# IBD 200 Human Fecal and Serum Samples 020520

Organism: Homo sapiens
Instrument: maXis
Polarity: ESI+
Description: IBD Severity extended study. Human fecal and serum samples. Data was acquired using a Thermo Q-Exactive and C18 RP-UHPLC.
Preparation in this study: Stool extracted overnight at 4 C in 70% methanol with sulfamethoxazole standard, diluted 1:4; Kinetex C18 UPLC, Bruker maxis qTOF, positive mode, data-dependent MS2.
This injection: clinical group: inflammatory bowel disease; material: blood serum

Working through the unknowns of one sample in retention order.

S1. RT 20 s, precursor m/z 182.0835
> 65.038 75 C5H5+ (C4H7NO3 lost)
> 77.037 125 C6H5+ (C3H7NO3 lost)
> 91.053 1000 C7H7+ (C2H5NO3 lost)
> 92.057 73
> 94.041 26
> 95.048 239 C6H7O+ (C3H5NO2 lost)
> 105.043 53
> 107.047 289 C7H7O+ (C2H5NO2 lost)
> 118.063 46 C8H8N+ (CH2O2 + H2O lost)
> 119.048 183 C8H7O+ (CH5NO2 lost)
> 123.043 89 C7H7O2+ (C2H5NO lost)
> 136.074 105 C8H10NO+ (CH2O2 lost)
-> Tentatively Tyrosine, NC(Cc1ccc(O)cc1)C(=O)O (C9H11NO3, [M+H]+). Likely class: Carboxylic acids and derivatives. Confidence 0.63.
Structure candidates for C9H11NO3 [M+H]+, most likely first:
- Tyrosine, NC(Cc1ccc(O)cc1)C(=O)O, p=0.63
- not listed, p=0.37

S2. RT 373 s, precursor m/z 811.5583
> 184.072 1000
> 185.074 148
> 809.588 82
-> Tentative composition C44H80N2O9P+. Confidence 0.54.

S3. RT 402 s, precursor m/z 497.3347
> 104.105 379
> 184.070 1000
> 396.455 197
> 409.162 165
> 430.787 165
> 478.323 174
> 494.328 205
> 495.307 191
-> Tentative composition C23H50N2O7P+. This ion alone may not settle the call.

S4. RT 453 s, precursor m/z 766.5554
> 133.085 70
> 164.010 53 C4H7NO4P+
> 184.073 1000
> 185.077 118
> 512.763 70
> 597.481 114
> 625.552 89
> 626.520 67 C37H73NO4P+ (C3H8O6 lost)
> 627.522 54 C37H71O7+ (C3H10NO3P lost)
> 721.475 100
> 722.495 53 C37H73NO10P+ (C3H8 lost)
> 758.580 99
> 759.569 52
> 765.017 53
-> Tentative composition C40H81NO10P+. This scan alone may not settle the call. Confidence 0.67.

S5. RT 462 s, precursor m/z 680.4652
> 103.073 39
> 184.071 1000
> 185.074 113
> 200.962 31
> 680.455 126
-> Probably LPC 30:6, C38H66NO7P, as [M+H]+. Confidence 0.82.

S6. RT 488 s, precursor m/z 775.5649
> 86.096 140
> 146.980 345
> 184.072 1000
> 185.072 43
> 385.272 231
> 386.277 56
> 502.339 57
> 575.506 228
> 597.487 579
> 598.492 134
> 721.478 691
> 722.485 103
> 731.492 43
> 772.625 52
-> Tentatively the lipid PC 34:2;O (C42H80NO9P, [M+H]+). What was isolated is the M+1 isotope of that ion. Confidence 0.67.

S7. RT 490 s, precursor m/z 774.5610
> 107.082 43
> 146.979 145
> 184.071 1000
> 185.072 88
> 385.274 154
> 386.274 95
> 390.275 50
> 502.321 43
> 542.496 63 C36H64NO2+
> 575.502 113 C37H67O4+ (C5H14NO5P lost)
> 597.485 299
> 633.522 37
> 721.479 270
> 731.499 46
-> Likely formula C42H80NO9P ([M+H]+, ion C42H81NO9P+). This scan alone may not settle the call. Confidence 0.70.

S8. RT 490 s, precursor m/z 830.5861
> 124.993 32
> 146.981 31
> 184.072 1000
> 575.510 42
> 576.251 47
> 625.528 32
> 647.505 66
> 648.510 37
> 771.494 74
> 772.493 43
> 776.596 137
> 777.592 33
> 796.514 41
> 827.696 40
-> Tentative composition C45H85NO10P+.
